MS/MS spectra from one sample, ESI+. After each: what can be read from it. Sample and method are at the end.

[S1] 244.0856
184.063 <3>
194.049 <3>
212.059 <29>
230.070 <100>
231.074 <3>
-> Likely metal adduct ion. RT = 5.7 min

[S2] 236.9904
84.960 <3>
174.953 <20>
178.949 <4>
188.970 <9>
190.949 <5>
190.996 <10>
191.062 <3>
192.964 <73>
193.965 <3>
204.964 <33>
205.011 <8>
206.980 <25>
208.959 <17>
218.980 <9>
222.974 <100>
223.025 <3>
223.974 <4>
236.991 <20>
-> Likely inorganic or metal-containing ion. RT = 5.7 min

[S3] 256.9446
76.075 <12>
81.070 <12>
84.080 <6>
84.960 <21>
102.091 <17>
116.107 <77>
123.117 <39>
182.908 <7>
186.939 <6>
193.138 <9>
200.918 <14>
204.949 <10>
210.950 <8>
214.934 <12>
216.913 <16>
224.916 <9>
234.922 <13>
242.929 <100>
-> Likely inorganic or metal-containing ion. A better scan would help confirm this. RT = 5.7 min

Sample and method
Sample origin: Mus musculus
MS platform: Q Exactive HF
Material: pancreatic islets
Project: Metabolomics Workbench ST001314 - GNPS Metabolomic Profiles of Pancreatic b-Cells and Islets Exposed to Arsenic, Islets (part-II)
